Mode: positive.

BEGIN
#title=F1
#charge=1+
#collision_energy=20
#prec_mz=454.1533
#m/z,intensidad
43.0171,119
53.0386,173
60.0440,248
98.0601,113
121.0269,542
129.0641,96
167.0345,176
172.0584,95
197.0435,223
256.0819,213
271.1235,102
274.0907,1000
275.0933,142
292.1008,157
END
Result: C17H28NO13+; most likely C17H27NO13 as [M+H]+. No structure assigned. RT = 5.7 min.
Peak formulas, by exact mass: 43.0171 C2H3O+ | 53.0386 C4H5+ | 60.0440 C2H6NO+ | 98.0601 C5H8NO+ | 121.0269 C7H5O2+ | 197.0435 C9H9O5+ | 274.0907 C11H16NO7+ | 292.1008 C11H18NO8+
Structure candidates for C17H29NO14 [M+H-H2O]+, most likely first: CC(=O)NC1C(O)CC(OC2C(O)C(O)OC(CO)C2O)(C(=O)O)OC1C(O)C(O)CO: 0.15 | none of these: 0.85

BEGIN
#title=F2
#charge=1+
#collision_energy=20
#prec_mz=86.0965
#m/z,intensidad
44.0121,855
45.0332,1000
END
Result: Composition C5H12N+; not identified further. May be an in-source fragment. Some main peaks are unassigned, so the spectrum may be mixed. RT = 5.6 min

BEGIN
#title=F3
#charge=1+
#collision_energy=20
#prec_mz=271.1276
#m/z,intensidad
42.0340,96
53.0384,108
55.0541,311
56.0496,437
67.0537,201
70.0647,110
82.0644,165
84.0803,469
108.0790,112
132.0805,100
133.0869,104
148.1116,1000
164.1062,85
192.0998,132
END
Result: Tentative composition C12H19N2O5+. RT = 5.6 min.
Peak formulas, by exact mass: 42.0340 C2H4N+ | 53.0384 C4H5+ | 55.0541 C4H7+ | 56.0496 C3H6N+ | 67.0537 C5H7+ | 70.0647 C4H8N+ | 82.0644 C5H8N+ | 84.0803 C5H10N+ | 132.0805 C9H10N+ | 148.1116 C10H14N+ | 164.1062 C10H14NO+

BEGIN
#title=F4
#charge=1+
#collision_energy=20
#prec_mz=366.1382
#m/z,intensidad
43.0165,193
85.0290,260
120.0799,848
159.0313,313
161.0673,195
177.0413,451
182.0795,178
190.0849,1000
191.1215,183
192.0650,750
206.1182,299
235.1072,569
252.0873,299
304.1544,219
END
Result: By mass alone: 120.0799 C8H10N+. RT = 5.7 min

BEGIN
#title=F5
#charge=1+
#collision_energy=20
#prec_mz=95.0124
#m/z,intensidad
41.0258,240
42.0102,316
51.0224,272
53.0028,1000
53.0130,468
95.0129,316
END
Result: Tentative composition C5H3O2+. May be an in-source fragment. RT = 5.6 min.
Peak formulas, by exact mass: 51.0224 C4H3+ | 53.0028 C3HO+ | 95.0129 precursor

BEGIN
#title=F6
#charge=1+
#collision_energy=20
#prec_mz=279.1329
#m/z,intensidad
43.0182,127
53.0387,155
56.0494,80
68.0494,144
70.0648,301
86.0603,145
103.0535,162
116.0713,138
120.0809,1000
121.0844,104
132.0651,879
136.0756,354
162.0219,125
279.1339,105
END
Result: Tentatively tyrosyl-proline, NC(Cc1ccc(O)cc1)C(=O)N1CCCC1C(=O)O or a related isomer (C14H18N2O4, [M+H]+). Class: Carboxylic acids and derivatives. RT = 5.4 min.
Peak formulas, by exact mass: 43.0182 C2H3O+ | 53.0387 C4H5+ | 56.0494 C3H6N+ | 68.0494 C4H6N+ | 70.0648 C4H8N+ | 86.0603 C4H8NO+ | 103.0535 C8H7+ | 120.0809 C8H10N+ | 132.0651 C5H10NO3+ | 136.0756 C8H10NO+ | 279.1339 precursor
Structure candidates for C14H18N2O4 [M+H]+, most likely first: tyrosyl-proline, NC(Cc1ccc(O)cc1)C(=O)N1CCCC1C(=O)O: 0.30 | NC(Cc1ccccc1)C(=O)N1CC(O)CC1C(=O)O: 0.12 | none of these: 0.58

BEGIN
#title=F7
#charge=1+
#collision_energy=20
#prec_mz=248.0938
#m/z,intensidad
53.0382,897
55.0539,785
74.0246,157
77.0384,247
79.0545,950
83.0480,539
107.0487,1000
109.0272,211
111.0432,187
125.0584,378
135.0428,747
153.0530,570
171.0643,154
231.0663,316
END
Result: Tentative composition C10H18NO4S+. RT = 5.4 min.
Peak formulas, by exact mass: 53.0382 C4H5+ | 55.0539 C4H7+ | 77.0384 C6H5+ | 79.0545 C6H7+ | 83.0480 C5H7O+ | 107.0487 C7H7O+ | 109.0272 C6H5O2+ | 111.0432 C6H7O2+ | 125.0584 C7H9O2+ | 135.0428 C8H7O2+ | 171.0643 C8H11O4+

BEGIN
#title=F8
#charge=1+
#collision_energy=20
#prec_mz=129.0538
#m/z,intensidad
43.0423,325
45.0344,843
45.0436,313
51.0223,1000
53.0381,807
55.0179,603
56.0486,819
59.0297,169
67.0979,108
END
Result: C6H9O3+; most likely C6H8O3 as [M+H]+. No structure assigned. RT = 5.5 min

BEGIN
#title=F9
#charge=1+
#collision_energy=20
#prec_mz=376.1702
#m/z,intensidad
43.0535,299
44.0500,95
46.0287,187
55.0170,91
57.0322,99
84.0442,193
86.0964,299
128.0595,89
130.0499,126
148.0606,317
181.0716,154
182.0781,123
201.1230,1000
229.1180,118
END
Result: Tentative composition C15H26N3O8+. RT = 5.6 min.
Peak formulas, by exact mass: 43.0535 C3H7+ | 44.0500 C2H6N+ | 46.0287 CH4NO+ | 55.0170 C3H3O+ | 84.0442 C4H6NO+ | 86.0964 C5H12N+ | 130.0499 C5H8NO3+ | 148.0606 C5H10NO4+ | 201.1230 C9H17N2O3+ | 229.1180 C10H17N2O4+
Structure candidates for C15H25N3O8 [M+H]+, most likely first: Asp-Ile-Glu, CCC(C)C(NC(=O)C(N)CC(=O)O)C(=O)NC(CCC(=O)O)C(=O)O: 0.18 | Ile-Asp-Glu, CCC(C)C(N)C(=O)NC(CC(=O)O)C(=O)NC(CCC(=O)O)C(=O)O: 0.17 | Leu-Asp-Glu, CC(C)CC(N)C(=O)NC(CC(=O)O)C(=O)NC(CCC(=O)O)C(=O)O: 0.08 | Asp-Leu-Glu, CC(C)CC(NC(=O)C(N)CC(=O)O)C(=O)NC(CCC(=O)O)C(=O)O: 0.05 | none of these: 0.52

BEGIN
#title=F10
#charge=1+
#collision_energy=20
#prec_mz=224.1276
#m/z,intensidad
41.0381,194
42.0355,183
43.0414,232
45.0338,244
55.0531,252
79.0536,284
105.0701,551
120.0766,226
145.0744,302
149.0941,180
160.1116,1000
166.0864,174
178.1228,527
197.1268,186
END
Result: Tentative composition C12H18NO3+. RT = 5.7 min.
Peak formulas, by exact mass: 41.0381 C3H5+ | 45.0338 C2H5O+ | 55.0531 C4H7+ | 79.0536 C6H7+ | 105.0701 C8H9+ | 160.1116 C11H14N+ | 166.0864 C9H12NO2+ | 178.1228 C11H16NO+

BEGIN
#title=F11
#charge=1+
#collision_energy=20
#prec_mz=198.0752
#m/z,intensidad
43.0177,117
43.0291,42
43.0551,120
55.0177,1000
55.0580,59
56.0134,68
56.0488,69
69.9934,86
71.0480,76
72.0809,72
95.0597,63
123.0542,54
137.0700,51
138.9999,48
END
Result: Tentative composition C9H12NO4+. RT = 5.6 min.
Peak formulas, by exact mass: 43.0177 C2H3O+ | 55.0177 C3H3O+ | 56.0134 C2H2NO+ | 56.0488 C3H6N+ | 71.0480 C4H7O+

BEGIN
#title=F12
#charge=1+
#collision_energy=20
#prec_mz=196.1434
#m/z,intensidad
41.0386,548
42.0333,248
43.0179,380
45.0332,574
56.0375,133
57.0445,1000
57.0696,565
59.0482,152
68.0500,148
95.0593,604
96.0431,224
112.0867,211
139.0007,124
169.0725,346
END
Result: Tentative composition C10H18N3O+. RT = 5.4 min.
Peak formulas, by exact mass: 41.0386 C3H5+ | 42.0333 C2H4N+ | 43.0179 C2H3O+ | 45.0332 C2H5O+ | 57.0445 C2H5N2+ | 57.0696 C4H9+ | 68.0500 C4H6N+ | 95.0593 C5H7N2+ | 96.0431 C5H6NO+ | 112.0867 C5H10N3+

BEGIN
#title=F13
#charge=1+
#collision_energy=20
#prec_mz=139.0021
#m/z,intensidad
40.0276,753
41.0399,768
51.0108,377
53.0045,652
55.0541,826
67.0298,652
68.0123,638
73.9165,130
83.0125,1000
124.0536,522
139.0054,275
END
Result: Tentative composition C6H3O4+. May be an in-source fragment. Some main peaks are unassigned, so the spectrum may be mixed. RT = 5.5 min

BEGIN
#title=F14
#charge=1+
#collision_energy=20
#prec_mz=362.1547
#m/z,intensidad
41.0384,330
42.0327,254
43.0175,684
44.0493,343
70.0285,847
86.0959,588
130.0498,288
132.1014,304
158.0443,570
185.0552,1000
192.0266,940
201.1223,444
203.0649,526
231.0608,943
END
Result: Tentative composition C14H24N3O8+. This scan alone may not settle the call. RT = 5.7 min.
Peak formulas, by exact mass: 41.0384 C3H5+ | 42.0327 C2H4N+ | 43.0175 C2H3O+ | 44.0493 C2H6N+ | 70.0285 C3H4NO+ | 86.0959 C5H12N+ | 130.0498 C5H8NO3+ | 132.1014 C6H14NO2+ | 158.0443 C6H8NO4+ | 185.0552 C7H9N2O4+ | 201.1223 C9H17N2O3+ | 203.0649 C7H11N2O5+ | 231.0608 C8H11N2O6+
Structure candidates for C14H23N3O8 [M+H]+, most likely first: Asp-Asp-Leu, CC(C)CC(NC(=O)C(CC(=O)O)NC(=O)C(N)CC(=O)O)C(=O)O: 0.13 | Asp-Asp-Ile, CCC(C)C(NC(=O)C(CC(=O)O)NC(=O)C(N)CC(=O)O)C(=O)O: 0.12 | none of these: 0.75

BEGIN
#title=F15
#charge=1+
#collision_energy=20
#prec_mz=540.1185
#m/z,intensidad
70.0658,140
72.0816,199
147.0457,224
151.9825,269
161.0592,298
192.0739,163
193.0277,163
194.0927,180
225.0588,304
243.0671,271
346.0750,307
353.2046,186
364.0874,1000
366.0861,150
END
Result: Losses from the precursor: C6H8O6 to 364.0874. RT = 5.7 min

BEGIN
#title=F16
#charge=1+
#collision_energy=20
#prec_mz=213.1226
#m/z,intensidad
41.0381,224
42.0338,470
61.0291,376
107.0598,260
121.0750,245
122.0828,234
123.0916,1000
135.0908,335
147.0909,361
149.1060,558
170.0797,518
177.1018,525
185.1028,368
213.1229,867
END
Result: Tentative composition C10H17N2O3+. RT = 5.6 min.
Peak formulas, by exact mass: 41.0381 C3H5+ | 42.0338 C2H4N+ | 61.0291 C2H5O2+ | 107.0598 C6H7N2+ | 121.0750 C7H9N2+ | 122.0828 C7H10N2+• | 123.0916 C7H11N2+ | 135.0908 C8H11N2+ | 147.0909 C9H11N2+ | 149.1060 C9H13N2+ | 170.0797 C8H12NO3+ | 177.1018 C10H13N2O+ | 213.1229 precursor

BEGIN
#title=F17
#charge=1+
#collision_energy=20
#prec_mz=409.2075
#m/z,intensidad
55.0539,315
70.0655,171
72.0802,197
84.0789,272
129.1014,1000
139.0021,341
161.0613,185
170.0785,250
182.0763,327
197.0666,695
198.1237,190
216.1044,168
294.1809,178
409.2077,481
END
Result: By mass alone: 129.1014 C6H13N2O+, 72.0802 C4H10N+, 55.0539 C4H7+. Formula candidates: C19H29N4O6+, score 0.15. RT = 5.4 min

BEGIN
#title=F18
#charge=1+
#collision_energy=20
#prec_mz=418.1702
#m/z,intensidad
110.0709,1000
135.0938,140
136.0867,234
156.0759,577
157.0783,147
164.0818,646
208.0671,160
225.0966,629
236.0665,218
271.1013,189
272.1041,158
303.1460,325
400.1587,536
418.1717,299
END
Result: Tentatively NC(CC(=O)O)C(=O)NC(Cc1cnc[nH]1)C(=O)NC(Cc1ccccc1)C(=O)O or a related isomer (C19H23N5O6, [M+H]+). RT = 5.4 min.
Peak formulas, by exact mass: 110.0709 C5H8N3+ | 136.0867 C7H10N3+ | 156.0759 C6H10N3O2+ | 164.0818 C8H10N3O+ | 225.0966 C9H13N4O3+ | 236.0665 C10H10N3O4+ | 400.1587 C19H22N5O5+ | 418.1717 precursor
Structure candidates for C19H23N5O6 [M+H]+, most likely first: NC(CC(=O)O)C(=O)NC(Cc1cnc[nH]1)C(=O)NC(Cc1ccccc1)C(=O)O: 0.42 | none of these: 0.58

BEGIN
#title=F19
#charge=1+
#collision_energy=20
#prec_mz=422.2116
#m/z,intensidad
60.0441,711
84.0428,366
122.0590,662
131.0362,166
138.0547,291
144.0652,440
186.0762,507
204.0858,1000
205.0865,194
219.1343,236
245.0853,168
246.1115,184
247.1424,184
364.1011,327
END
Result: Losses from the precursor: C8H13NO5 to 219.1343. By mass alone: 144.0652 C6H10NO3+, 138.0547 C7H8NO2+, 60.0441 C2H6NO+. RT = 5.7 min

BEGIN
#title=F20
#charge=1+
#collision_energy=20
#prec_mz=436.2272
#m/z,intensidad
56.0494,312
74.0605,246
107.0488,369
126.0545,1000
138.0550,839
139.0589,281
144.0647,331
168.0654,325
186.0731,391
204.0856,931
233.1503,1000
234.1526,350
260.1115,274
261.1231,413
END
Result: By mass alone: 168.0654 C8H10NO3+, 144.0647 C6H10NO3+, 138.0550 C7H8NO2+, 126.0545 C6H8NO2+, 107.0488 C7H7O+, 56.0494 C3H6N+. RT = 5.4 min

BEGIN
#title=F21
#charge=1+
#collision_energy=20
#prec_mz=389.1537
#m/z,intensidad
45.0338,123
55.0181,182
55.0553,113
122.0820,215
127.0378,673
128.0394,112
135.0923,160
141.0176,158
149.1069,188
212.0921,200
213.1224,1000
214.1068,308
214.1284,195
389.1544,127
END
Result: Losses from the precursor: C6H8O6 to 213.1224. By mass alone: 149.1069 C9H13N2+, 55.0181 C3H3O+, 45.0338 C2H5O+. RT = 5.5 min

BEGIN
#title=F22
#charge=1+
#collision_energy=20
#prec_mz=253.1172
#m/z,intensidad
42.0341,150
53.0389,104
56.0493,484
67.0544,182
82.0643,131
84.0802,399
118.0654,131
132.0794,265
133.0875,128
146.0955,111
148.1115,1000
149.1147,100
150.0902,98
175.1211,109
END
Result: C12H17N2O4+; most likely C12H16N2O4 as [M+H]+. No structure assigned. RT = 5.6 min.
Peak formulas, by exact mass: 42.0341 C2H4N+ | 53.0389 C4H5+ | 56.0493 C3H6N+ | 67.0544 C5H7+ | 82.0643 C5H8N+ | 84.0802 C5H10N+ | 118.0654 C8H8N+ | 132.0794 C9H10N+ | 133.0875 C9H11N+• | 146.0955 C10H12N+ | 148.1115 C10H14N+ | 150.0902 C9H12NO+

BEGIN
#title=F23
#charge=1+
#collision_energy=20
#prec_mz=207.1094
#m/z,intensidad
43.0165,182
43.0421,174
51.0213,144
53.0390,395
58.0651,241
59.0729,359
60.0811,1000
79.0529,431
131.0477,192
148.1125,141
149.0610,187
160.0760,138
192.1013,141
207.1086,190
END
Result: [M+Na]+ of C9H16N2O2; best candidate, uncertain: N-[3-(2-oxopyrrolidin-1-yl)propyl]acetamide, CC(=O)NCCCN1CCCC1=O. This ion alone may not settle the call. RT = 5.6 min.
Peak formulas, by exact mass: 53.0390 C4H5+ | 58.0651 C3H8N+ | 60.0811 C3H10N+ | 207.1086 precursor

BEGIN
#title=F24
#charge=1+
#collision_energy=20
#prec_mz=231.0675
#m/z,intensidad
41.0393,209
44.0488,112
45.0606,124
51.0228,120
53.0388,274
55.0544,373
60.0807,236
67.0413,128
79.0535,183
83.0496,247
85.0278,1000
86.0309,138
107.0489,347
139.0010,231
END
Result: Tentative composition C10H15O4S+. RT = 5.5 min.
Peak formulas, by exact mass: 41.0393 C3H5+ | 51.0228 C4H3+ | 53.0388 C4H5+ | 55.0544 C4H7+ | 79.0535 C6H7+ | 83.0496 C5H7O+ | 85.0278 C4H5O2+ | 107.0489 C7H7O+

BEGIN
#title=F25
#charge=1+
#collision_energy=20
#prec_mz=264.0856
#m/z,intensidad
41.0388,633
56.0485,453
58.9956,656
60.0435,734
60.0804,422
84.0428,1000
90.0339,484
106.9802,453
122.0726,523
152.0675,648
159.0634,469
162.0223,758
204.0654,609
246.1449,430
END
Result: Composition C13H14NO5+; not identified further. This ion alone may not settle the call. RT = 5.6 min

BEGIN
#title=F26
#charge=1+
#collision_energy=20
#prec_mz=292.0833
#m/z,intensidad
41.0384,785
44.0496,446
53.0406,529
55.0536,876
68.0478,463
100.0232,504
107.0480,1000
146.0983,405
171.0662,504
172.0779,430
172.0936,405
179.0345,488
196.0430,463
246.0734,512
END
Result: By mass alone: 171.0662 C9H7N4+, 55.0536 C4H7+, 44.0496 C2H6N+, 41.0384 C3H5+. RT = 5.5 min

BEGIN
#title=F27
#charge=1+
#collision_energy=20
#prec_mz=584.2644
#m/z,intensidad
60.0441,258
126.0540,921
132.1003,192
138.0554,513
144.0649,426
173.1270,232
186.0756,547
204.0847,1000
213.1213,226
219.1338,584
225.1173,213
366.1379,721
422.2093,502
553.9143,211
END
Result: By mass alone: 144.0649 C6H10NO3+, 60.0441 C2H6NO+. RT = 5.7 min

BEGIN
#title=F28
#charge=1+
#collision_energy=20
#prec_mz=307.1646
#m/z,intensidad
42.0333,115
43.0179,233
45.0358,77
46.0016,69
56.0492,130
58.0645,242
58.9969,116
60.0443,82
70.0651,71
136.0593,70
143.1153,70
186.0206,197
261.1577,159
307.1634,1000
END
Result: By mass alone: 70.0651 C4H8N+, 60.0443 C2H6NO+, 58.0645 C3H8N+, 56.0492 C3H6N+, 43.0179 C2H3O+, 42.0333 C2H4N+. RT = 5.4 min

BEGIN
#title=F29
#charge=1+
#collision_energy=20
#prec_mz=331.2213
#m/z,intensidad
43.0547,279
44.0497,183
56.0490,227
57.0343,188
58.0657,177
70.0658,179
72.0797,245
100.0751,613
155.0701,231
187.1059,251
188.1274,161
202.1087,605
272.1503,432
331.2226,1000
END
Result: By mass alone: 155.0701 C8H11O3+, 100.0751 C5H10NO+, 56.0490 C3H6N+, 44.0497 C2H6N+, 43.0547 C3H7+. RT = 5.8 min

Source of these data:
Sample origin: Homo sapiens
MS platform: Bruker TIMS tof MS
Material: urine
Extract: FASP residue (concentrate)
Sample metadata: chromatography: Reversed phase; Bruker Intensity Solo 1.8 C18-2 (2.1 × 100 mm 1.8 μm 90 Å)
Study: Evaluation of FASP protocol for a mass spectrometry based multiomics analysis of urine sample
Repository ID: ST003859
